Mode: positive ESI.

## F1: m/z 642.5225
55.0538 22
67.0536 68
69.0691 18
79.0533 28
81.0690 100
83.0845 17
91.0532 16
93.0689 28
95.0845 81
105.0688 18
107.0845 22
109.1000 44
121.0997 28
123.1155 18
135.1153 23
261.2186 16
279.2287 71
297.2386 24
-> Small ions: 81.0690 C6H9+, 79.0533 C6H7+, 69.0691 C5H9+, 67.0536 C5H7+, 55.0538 C4H7+. Retention 8.7 min.

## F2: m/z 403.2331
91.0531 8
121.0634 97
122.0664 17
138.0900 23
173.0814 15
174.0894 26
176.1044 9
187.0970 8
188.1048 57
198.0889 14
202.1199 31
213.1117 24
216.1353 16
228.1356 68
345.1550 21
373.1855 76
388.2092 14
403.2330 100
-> No annotation. Retention 8.7 min.

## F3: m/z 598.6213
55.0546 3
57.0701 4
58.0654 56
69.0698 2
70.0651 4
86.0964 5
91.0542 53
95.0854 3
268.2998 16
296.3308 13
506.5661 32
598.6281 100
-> Small ions: 95.0854 C7H11+, 91.0542 C7H7+, 86.0964 C5H12N+, 70.0651 C4H8N+, 58.0654 C3H8N+, 57.0701 C4H9+, 55.0546 C4H7+. Retention 8.7 min.

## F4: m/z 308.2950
55.0546 18 C4H7+
57.0702 2 C4H9+
67.0543 4 C5H7+
69.0699 6 C5H9+
70.0652 4 C4H8N+
71.0855 2 C5H11+
72.0446 9 C3H6NO+
72.0809 31 C4H10N+
81.0699 3 C6H9+
83.0854 2 C6H11+
95.0854 5 C7H11+
97.1009 3 C7H13+
98.0601 36 C5H8NO+
109.1015 2 C8H13+
111.1166 2 C8H15+
140.1073 3 C8H14NO+
168.1383 3 C10H18NO+
308.2948 100 C20H38NO+ precursor
-> Likely the lipid FA 16:1 amide of pyrrolidine (C20H37NO, [M+H]+). Retention 8.7 min.

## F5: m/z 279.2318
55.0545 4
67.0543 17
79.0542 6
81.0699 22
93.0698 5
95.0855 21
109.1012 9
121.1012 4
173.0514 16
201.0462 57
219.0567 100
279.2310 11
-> Composition C18H31O2+; not identified further. May be an in-source fragment. Retention 8.7 min.

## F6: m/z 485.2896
57.0702 8 C4H9+
70.0651 7
71.0855 4 C5H11+
91.0543 35 C7H7+ benzyl/tropylium
105.0699 10 C8H9+
133.1012 100 C10H13+
149.0965 5 C10H13O+
313.2734 23
-> [M+H]+ of C29H40O6, probably CCCc1ccc(C2OC(C(O)CO)C3OC(c4ccc(CCC)cc4)OC(CCC)C3O2)cc1. Retention 8.7 min.
Possible structures for C29H40O6 [M+H]+ (probability): CCCc1ccc(C2OC(C(O)CO)C3OC(c4ccc(CCC)cc4)OC(CCC)C3O2)cc1 (0.84); not listed (0.16)

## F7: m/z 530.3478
55.0545 9 C4H7+
57.0700 16 C4H9+
70.0652 12
71.0855 9 C5H11+
79.0542 9 C6H7+
81.0697 11 C6H9+
82.9474 5
85.0647 11 C5H9O+
91.0540 16 C7H7+
95.0854 11 C7H11+
133.1012 100 C10H13+
149.0964 30 C10H13O+
171.1014 14 C9H15O3+
189.1121 23 C9H17O4+
196.9130 6
313.2734 47 C19H37O3+
329.1601 7
503.3547 7
-> Likely formula C31H44O6 ([M+NH4]+, ion C31H48NO6+). Retention 8.8 min.

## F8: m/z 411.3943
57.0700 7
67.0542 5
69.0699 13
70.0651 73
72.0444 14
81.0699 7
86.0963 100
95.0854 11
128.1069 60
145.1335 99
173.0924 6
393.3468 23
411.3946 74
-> Small ions: 95.0854 C7H11+, 86.0963 C5H12N+, 81.0699 C6H9+, 72.0444 C3H6NO+, 70.0651 C4H8N+, 69.0699 C5H9+, 57.0700 C4H9+. Formula candidates: C25H51N2O2+ (91% of fragment height). Retention 8.8 min.

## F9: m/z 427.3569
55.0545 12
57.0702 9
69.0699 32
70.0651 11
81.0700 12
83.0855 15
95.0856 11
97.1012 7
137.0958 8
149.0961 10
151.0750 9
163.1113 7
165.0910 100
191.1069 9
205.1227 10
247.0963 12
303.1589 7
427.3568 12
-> Small ions: 149.0961 C10H13O+, 97.1012 C7H13+, 95.0856 C7H11+, 83.0855 C6H11+, 81.0700 C6H9+, 70.0651 C4H8N+, 69.0699 C5H9+, 57.0702 C4H9+, 55.0545 C4H7+. Retention 8.8 min.

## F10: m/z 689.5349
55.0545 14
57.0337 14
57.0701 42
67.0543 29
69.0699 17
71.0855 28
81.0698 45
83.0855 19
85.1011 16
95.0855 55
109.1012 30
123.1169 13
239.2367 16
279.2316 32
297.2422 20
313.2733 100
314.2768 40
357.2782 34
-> Formula candidates: C42H73O7+ (94% of fragment height). The first would be C42H72O7 as [M+H]+. Under C42H73O7+: peaks explained: 357.2782 C24H37O2+, 313.2733 C19H37O3+, 297.2422 C18H33O3+, 279.2316 C18H31O2+, 239.2367 C16H31O+, 123.1169 C9H15+, 109.1012 C8H13+, 95.0855 C7H11+, 85.1011 C6H13+, 83.0855 C6H11+, 81.0698 C6H9+, 71.0855 C5H11+, 69.0699 C5H9+, 67.0543 C5H7+, 57.0701 C4H9+, 57.0337 C3H5O+, 55.0545 C4H7+. Retention 8.8 min.

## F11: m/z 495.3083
55.0545 6 C4H7+
57.0337 9 C3H5O+
67.0543 8 C5H7+
69.0699 5 C5H9+
70.0651 6
72.0809 4
81.0698 12 C6H9+
83.0856 5 C6H11+
95.0854 10 C7H11+
97.1014 4 C7H13+
98.9841 100 H4O4P+
109.1013 7 C8H13+
155.0103 89 C3H8O5P+
173.0208 22 C3H10O6P+
229.0469 17 C6H14O7P+
-> Likely formula C24H47O8P ([M+H]+, ion C24H48O8P+). Retention 8.8 min.

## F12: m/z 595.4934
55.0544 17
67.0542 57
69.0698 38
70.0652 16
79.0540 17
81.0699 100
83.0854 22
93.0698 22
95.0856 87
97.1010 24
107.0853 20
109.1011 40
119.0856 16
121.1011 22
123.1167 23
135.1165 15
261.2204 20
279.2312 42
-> Small ions: 135.1165 C10H15+, 123.1167 C9H15+, 121.1011 C9H13+, 119.0856 C9H11+, 109.1011 C8H13+, 107.0853 C8H11+, 97.1010 C7H13+, 95.0856 C7H11+, 93.0698 C7H9+, 83.0854 C6H11+, 81.0699 C6H9+, 79.0540 C6H7+, 70.0652 C4H8N+, 69.0698 C5H9+, 67.0542 C5H7+, 55.0544 C4H7+. Retention 8.8 min.

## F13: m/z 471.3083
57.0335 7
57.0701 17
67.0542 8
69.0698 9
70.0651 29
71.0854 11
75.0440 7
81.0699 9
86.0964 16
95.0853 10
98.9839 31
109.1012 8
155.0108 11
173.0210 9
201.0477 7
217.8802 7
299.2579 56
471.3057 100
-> Small ions: 109.1012 C8H13+, 95.0853 C7H11+, 86.0964 C5H12N+, 81.0699 C6H9+, 75.0440 C3H7O2+, 71.0854 C5H11+, 70.0651 C4H8N+, 69.0698 C5H9+, 67.0542 C5H7+, 57.0701 C4H9+, 57.0335 C3H5O+. Retention 8.8 min.

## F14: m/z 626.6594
55.0545 3 C4H7+
57.0700 4 C4H9+
58.0653 55 C3H8N+
67.0543 6 C5H7+
69.0699 2 C5H9+
81.0697 4 C6H9+
86.0963 5 C5H12N+
91.0542 47 C7H7+
93.0699 3 C7H9+
95.0855 5 C7H11+
282.3155 3 C19H40N+
283.2623 4
296.3309 29 C20H42N+
534.5964 30 C37H76N+
626.6586 100 C44H84N+ precursor
-> [M]+ of C44H84N; a weak lead is benzyl-methyl-dioctadecylazanium, CCCCCCCCCCCCCCCCCC[N+](C)(CCCCCCCCCCCCCCCCCC)Cc1ccccc1 or something close to it. Retention 8.8 min.
Possible structures for C44H84N [M]+ (probability): benzyl-methyl-dioctadecylazanium, CCCCCCCCCCCCCCCCCC[N+](C)(CCCCCCCCCCCCCCCCCC)Cc1ccccc1 (0.65); not listed (0.35)

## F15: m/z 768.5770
57.0701 8 C4H9+
69.0335 9 C4H5O+
71.0854 4 C5H11+
81.0700 5 C6H9+
85.0647 6 C5H9O+
91.0542 29 C7H7+
105.0697 7 C8H9+
133.1011 100 C10H13+
147.0806 4 C10H11O+
153.0910 10 C9H13O2+
171.1016 5 C9H15O3+
-> Likely formula C47H74O7 ([M+NH4]+, ion C47H78NO7+). Retention 8.8 min.
Possible structures for C47H74O7 [M+NH4]+ (probability): CCCCCCCCCCCCCCCCCC(=O)OCC(O)C1OC(c2ccc(CCC)cc2)OC2C(CCC)OC(c3ccc(CCC)cc3)OC12 (in silico) (0.08); CCCCCCCCCCCCCCCCCC(=O)OC(CO)C1OC(c2ccc(CCC)cc2)OC2C(CCC)OC(c3ccc(CCC)cc3)OC12 (in silico) (0.05); not listed (0.87)

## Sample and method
Organism: Mus musculus
Mass spectrometer: Q Exactive
Study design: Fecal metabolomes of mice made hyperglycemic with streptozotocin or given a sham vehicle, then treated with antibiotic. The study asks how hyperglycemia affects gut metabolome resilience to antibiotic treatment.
Method: Q Exactive
Strain: C57BL/6J
Material: feces
Data set: Hyperglycemic Gut Antibiotic Resilience
Repository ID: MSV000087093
